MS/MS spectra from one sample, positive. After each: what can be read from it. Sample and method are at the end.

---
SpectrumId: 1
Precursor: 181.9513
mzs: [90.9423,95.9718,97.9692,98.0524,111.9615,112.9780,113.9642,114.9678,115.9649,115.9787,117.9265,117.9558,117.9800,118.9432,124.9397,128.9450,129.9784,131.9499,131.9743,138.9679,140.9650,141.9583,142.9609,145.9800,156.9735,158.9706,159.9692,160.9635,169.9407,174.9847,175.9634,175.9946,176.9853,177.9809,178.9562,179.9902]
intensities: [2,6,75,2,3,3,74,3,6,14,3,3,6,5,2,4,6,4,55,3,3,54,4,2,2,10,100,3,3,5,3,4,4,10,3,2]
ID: Likely inorganic or metal-containing ion. RT 15.0 min.

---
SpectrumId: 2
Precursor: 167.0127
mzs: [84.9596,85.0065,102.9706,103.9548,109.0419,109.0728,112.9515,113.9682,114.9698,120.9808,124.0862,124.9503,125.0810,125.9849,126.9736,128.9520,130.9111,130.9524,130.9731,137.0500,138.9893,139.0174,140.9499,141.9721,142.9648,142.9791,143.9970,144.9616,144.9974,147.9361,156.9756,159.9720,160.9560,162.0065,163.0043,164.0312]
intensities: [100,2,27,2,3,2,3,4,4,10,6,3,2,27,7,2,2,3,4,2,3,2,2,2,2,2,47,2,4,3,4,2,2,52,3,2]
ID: Likely inorganic or metal-containing ion. RT 14.9 min.

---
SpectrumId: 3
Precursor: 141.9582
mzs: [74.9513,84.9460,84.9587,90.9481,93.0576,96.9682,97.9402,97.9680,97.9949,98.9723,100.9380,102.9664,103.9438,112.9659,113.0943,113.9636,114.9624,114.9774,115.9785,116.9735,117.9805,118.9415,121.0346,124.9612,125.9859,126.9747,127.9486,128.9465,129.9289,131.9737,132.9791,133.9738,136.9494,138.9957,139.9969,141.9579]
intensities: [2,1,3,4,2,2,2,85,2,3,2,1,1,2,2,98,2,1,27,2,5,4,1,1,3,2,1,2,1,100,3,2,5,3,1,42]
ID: Likely inorganic or metal-containing ion. RT 14.8 min.

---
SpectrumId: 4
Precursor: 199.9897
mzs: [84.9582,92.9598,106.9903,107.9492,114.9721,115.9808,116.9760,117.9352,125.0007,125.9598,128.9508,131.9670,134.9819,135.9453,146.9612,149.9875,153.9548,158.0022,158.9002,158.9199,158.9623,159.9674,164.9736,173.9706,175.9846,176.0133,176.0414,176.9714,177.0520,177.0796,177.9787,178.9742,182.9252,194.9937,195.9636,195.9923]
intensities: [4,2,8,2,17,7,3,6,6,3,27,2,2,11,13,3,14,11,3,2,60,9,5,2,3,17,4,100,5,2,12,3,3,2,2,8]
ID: Likely inorganic or metal-containing ion. RT 14.9 min.

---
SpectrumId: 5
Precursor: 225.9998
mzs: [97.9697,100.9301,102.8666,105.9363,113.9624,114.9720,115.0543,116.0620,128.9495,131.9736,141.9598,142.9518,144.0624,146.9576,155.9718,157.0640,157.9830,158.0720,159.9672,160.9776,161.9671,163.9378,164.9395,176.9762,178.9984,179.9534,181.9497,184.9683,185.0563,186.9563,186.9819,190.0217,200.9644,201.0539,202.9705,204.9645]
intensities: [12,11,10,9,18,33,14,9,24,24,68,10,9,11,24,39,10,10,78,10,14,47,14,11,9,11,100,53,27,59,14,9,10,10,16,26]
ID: Candidate ion formulas, none certain: C5H8NO7S+, score 0.09. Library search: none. RT 15.0 min.

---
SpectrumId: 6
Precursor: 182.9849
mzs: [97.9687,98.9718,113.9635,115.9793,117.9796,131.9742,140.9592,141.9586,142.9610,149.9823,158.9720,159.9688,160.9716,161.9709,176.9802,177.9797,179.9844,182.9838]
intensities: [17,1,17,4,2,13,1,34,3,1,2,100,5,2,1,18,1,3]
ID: Likely inorganic or metal-containing ion. RT 14.9 min.

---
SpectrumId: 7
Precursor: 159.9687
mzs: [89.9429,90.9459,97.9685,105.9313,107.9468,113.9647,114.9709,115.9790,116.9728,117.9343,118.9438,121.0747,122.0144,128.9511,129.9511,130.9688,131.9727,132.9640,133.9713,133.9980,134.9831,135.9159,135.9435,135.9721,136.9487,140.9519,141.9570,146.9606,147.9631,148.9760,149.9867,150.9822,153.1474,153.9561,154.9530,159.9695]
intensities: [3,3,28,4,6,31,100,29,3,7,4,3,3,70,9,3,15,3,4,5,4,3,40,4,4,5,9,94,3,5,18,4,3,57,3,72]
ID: Likely inorganic or metal-containing ion. RT 14.9 min.

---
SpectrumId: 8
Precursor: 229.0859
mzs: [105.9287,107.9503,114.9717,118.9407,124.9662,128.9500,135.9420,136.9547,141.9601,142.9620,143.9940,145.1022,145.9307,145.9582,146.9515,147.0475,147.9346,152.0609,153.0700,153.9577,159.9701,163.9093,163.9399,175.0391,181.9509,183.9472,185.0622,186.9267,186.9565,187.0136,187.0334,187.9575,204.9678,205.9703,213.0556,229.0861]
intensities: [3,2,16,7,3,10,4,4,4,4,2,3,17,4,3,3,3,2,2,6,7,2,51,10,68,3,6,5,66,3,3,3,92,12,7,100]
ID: Likely formula C14H12O3 ([M+H]+, ion C14H13O3+). Some main peaks are unassigned, so the spectrum may be mixed. RT 14.9 min.

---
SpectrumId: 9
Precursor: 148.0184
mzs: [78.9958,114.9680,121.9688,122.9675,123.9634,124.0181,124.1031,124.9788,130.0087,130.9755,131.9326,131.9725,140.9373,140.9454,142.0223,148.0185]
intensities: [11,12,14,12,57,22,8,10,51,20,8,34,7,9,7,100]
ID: Likely inorganic or metal-containing ion. A better scan would help confirm this. RT 14.9 min.

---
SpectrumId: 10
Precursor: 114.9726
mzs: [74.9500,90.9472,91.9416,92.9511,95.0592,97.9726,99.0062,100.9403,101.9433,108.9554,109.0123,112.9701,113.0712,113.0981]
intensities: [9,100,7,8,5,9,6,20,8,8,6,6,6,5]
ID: Likely inorganic or metal-containing ion. RT 15.0 min.

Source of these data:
Organism or sample type: Citrus sinensis
Mass spectrometer: maXis 4G
Preparation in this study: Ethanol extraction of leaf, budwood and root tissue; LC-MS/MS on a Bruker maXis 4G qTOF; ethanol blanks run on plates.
Run details: disease rating: 0.5; genotype: rootstock Sour Orange; strain: Parson Brown scion; material: Leaf; setting: orchard grove; extract: ethanol
Title: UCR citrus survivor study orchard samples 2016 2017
